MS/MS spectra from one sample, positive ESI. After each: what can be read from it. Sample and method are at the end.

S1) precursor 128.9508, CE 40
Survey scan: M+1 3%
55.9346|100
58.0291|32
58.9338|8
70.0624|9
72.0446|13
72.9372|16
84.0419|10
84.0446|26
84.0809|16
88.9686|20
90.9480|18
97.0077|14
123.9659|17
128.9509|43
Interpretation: Likely iron adduct ion: FeC2H3NO2+. (p = 0.95). Observed at 83 s.

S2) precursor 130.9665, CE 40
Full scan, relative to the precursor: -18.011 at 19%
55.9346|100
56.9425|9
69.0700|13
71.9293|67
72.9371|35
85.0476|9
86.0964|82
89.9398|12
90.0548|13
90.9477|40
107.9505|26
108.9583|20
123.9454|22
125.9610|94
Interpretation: Reads as inorganic or metal-containing ion. (p = 0.80). Observed at 83 s.

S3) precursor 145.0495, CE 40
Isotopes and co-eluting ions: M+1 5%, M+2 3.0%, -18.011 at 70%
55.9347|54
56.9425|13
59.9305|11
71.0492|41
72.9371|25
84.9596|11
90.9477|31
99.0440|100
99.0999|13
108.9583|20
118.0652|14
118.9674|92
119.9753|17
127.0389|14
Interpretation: Best ion formula, uncertain: C6H9O4+. This ion alone may not settle the call. Some main peaks are unassigned, so the spectrum may be mixed. Observed at 83 s.

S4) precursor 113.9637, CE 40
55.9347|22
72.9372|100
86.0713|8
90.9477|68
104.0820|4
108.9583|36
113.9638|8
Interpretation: Reads as inorganic or metal-containing ion. (p = 0.80) The spectrum may be mixed. Observed at 84 s.

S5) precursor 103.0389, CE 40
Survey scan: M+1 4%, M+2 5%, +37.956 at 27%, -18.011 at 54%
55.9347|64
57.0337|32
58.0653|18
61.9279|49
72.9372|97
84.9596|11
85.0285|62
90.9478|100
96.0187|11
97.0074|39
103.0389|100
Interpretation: Likely formula C4H6O3 ([M+H]+, ion C4H7O3+). Some main peaks are unassigned, so the spectrum may be mixed. Observed at 83 s.

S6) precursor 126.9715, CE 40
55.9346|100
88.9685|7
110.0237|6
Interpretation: Reads as inorganic or metal-containing ion. (p = 0.80) The spectrum may be mixed. Observed at 84 s.

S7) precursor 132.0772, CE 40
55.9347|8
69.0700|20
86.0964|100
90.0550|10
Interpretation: The ion is C4H10N3O2+. Some main peaks are unassigned, so the spectrum may be mixed. The spectrum may be mixed. Observed at 84 s.

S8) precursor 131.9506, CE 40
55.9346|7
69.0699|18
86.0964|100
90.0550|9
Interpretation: Reads as inorganic or metal-containing ion. (p = 0.80) The spectrum may be mixed. Observed at 83 s.

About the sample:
Source: Homo sapiens
MS platform: Thermo Q Exactive HF-X Orbitrap
Treatment: beta-glucan
Method: reversed phase C18, positive mode
Material: monocytes (cultured cells)
Run details: chromatography: Reversed phase; ACQUITY UPLC BEH C18 (100 x 2.1mm,1.7um); sample source: Cultured cells
Data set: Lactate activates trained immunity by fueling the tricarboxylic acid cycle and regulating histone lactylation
